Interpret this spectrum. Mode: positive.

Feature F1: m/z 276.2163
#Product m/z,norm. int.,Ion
276.2166,999,C14H30NO4+ (precursor)
258.2059,440,C14H28NO3+
107.0856,318,C8H11+
149.0964,283,C10H13O+
121.1012,277,
81.0702,208,C6H9+
121.9662,191,
235.1692,190,
167.1068,180,
97.0648,152,C6H9O+
174.1127,144,C8H16NO3+
154.0866,140,
231.0544,127,
93.0698,124,C7H9+
86.0966,124,C5H12N+
71.0494,121,C4H7O+
95.0854,116,C7H11+
79.0544,108,C6H7+
84.0809,106,C5H10N+
67.0546,105,C5H7+
105.0698,101,C8H9+
259.2098,98,
126.0913,97,C7H12NO+
55.0548,96,C4H7+
212.1648,92,C12H22NO2+
131.0856,91,C10H11+
141.1274,89,C9H17O+
83.0857,87,C6H11+
70.0655,87,C4H8N+
101.0598,87,C5H9O2+
57.0340,83,C3H5O+
119.0856,83,C9H11+
100.0758,80,C5H10NO+
136.0755,80,C8H10NO+
135.1169,79,C10H15+
69.0702,76,C5H9+
Best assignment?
Ion formula probably C14H30NO4+. This scan alone may not settle the call. (p = 0.79). Retention 2.3 min.

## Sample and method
Source: Rattus norvegicus
Acquired on: Q Exactive
Study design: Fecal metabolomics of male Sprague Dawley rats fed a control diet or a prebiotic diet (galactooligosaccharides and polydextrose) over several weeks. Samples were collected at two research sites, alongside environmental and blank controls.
This injection: material: feces
Data set: ONR RatStudy
Repository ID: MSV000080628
